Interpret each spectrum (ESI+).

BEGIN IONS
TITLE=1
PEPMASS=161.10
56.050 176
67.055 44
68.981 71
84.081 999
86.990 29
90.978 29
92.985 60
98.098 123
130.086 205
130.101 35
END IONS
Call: Reads as inorganic or metal-containing ion. A better scan would help confirm this. Confidence 0.78. RT = 1.0 min

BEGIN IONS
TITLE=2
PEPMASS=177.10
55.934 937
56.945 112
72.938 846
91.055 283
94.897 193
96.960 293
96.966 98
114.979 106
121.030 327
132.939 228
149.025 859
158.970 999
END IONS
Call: Reads as inorganic or metal-containing ion. A better scan would help confirm this. Confidence 0.78. RT = 0.9 min

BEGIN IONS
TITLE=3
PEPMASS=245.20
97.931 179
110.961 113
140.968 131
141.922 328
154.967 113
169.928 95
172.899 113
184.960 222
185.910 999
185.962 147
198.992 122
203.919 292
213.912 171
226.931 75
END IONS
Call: Reads as inorganic or metal-containing ion. Confidence 0.80. RT = 0.9 min

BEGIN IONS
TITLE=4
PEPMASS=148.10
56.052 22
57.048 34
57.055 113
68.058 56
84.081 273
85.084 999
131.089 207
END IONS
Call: Reads as inorganic or metal-containing ion. A better scan would help confirm this. Confidence 0.78. RT = 0.9 min

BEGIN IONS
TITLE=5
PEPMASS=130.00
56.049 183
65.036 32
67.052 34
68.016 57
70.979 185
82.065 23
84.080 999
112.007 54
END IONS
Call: Reads as inorganic or metal-containing ion. A better scan would help confirm this. Confidence 0.78. RT = 0.9 min

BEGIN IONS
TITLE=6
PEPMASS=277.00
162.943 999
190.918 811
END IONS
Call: Reads as inorganic or metal-containing ion. A better scan would help confirm this. Confidence 0.78. RT = 0.9 min

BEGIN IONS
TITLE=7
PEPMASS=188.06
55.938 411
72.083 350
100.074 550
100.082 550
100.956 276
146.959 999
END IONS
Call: Reads as inorganic or metal-containing ion. A better scan would help confirm this. Confidence 0.78. RT = 0.9 min

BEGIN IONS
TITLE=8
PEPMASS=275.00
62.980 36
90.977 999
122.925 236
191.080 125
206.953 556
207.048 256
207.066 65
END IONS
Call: Reads as inorganic or metal-containing ion. Confidence 0.80. RT = 0.9 min

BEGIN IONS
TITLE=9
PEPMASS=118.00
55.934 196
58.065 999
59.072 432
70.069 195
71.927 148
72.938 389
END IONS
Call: Reads as inorganic or metal-containing ion. A better scan would help confirm this. Confidence 0.78. RT = 0.9 min

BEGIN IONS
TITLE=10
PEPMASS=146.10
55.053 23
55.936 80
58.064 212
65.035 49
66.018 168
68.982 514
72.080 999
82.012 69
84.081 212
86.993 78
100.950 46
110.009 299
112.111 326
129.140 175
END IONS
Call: Reads as inorganic or metal-containing ion. A better scan would help confirm this. Confidence 0.78. RT = 0.9 min

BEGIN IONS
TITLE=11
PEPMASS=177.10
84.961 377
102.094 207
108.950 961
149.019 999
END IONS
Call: Reads as inorganic or metal-containing ion. A better scan would help confirm this. Confidence 0.78. RT = 1.0 min

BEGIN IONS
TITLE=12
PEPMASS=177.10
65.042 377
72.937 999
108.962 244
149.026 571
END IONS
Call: Reads as inorganic or metal-containing ion. A better scan would help confirm this. Confidence 0.78. RT = 0.9 min

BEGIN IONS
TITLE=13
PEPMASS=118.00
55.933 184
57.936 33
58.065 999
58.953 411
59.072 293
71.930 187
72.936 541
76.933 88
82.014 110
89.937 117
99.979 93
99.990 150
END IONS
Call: Reads as inorganic or metal-containing ion. Confidence 0.80. RT = 0.9 min

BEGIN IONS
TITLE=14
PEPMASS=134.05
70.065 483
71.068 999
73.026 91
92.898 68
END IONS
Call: Reads as inorganic or metal-containing ion. A better scan would help confirm this. Confidence 0.78. RT = 0.9 min

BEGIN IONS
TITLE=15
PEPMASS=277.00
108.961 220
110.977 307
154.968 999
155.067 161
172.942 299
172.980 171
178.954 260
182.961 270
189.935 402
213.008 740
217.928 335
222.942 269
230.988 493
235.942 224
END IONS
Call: Reads as inorganic or metal-containing ion. A better scan would help confirm this. Confidence 0.78. RT = 0.9 min

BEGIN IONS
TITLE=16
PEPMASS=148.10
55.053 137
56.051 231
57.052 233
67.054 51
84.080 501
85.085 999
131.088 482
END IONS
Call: Reads as inorganic or metal-containing ion. A better scan would help confirm this. Confidence 0.78. RT = 1.0 min

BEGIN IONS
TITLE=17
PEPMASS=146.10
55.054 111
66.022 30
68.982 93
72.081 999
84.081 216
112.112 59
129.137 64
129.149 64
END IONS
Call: Reads as inorganic or metal-containing ion. A better scan would help confirm this. Confidence 0.78. RT = 1.0 min

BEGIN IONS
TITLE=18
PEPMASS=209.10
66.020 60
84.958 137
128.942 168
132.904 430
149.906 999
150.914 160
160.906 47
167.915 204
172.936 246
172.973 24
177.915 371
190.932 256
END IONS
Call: Reads as inorganic or metal-containing ion. Confidence 0.80. RT = 0.9 min

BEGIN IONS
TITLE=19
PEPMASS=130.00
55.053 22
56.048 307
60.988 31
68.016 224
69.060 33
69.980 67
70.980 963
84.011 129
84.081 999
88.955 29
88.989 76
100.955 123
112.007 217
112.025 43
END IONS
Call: Reads as inorganic or metal-containing ion. A better scan would help confirm this. Confidence 0.78. RT = 0.9 min

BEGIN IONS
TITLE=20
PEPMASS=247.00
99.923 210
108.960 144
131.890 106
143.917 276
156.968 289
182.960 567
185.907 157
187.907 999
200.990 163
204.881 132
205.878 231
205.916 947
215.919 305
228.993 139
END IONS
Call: Reads as inorganic or metal-containing ion. A better scan would help confirm this. Confidence 0.78. RT = 0.9 min

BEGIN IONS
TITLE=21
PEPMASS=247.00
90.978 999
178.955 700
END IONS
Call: Reads as inorganic or metal-containing ion. A better scan would help confirm this. Confidence 0.78. RT = 0.9 min

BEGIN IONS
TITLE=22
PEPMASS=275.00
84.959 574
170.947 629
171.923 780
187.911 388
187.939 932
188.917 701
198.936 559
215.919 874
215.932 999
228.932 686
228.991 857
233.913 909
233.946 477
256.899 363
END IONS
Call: Reads as inorganic or metal-containing ion. A better scan would help confirm this. Confidence 0.78. The spectrum may be mixed. RT = 0.9 min

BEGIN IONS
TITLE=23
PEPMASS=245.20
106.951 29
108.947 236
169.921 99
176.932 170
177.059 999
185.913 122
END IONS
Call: Reads as inorganic or metal-containing ion. A better scan would help confirm this. Confidence 0.78. RT = 0.9 min

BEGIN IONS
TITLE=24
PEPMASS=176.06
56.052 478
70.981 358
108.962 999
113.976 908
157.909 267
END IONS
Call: Reads as inorganic or metal-containing ion. A better scan would help confirm this. Confidence 0.78. RT = 0.9 min

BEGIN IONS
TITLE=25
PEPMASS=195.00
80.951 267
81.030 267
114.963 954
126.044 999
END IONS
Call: Reads as inorganic or metal-containing ion. A better scan would help confirm this. Confidence 0.78. RT = 0.9 min

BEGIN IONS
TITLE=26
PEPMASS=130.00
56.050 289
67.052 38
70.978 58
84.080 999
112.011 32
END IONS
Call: Reads as inorganic or metal-containing ion. A better scan would help confirm this. Confidence 0.78. RT = 1.0 min

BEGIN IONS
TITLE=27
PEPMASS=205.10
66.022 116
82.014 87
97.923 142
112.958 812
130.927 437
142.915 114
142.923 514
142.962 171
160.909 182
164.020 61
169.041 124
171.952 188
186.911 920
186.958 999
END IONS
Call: Reads as inorganic or metal-containing ion. A better scan would help confirm this. Confidence 0.78. RT = 0.9 min

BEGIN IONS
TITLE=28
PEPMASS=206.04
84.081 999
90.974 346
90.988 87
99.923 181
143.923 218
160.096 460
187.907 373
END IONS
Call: Reads as inorganic or metal-containing ion. A better scan would help confirm this. Confidence 0.78. RT = 0.9 min

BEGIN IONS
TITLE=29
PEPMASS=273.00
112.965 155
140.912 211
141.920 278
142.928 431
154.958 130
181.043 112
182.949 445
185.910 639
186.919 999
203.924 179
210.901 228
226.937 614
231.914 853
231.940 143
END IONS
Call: Reads as inorganic or metal-containing ion. Confidence 0.80. RT = 0.9 min

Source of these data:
Organism or sample type: Mus musculus
MS platform: ABI Sciex 5600 TripleTOF
Study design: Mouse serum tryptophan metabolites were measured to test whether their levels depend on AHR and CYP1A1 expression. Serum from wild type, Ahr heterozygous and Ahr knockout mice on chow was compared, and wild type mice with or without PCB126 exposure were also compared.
Treatment: none (chow diet)
Genotype: Ahr heterozygous (Ahr+/-)
Material: serum
Title: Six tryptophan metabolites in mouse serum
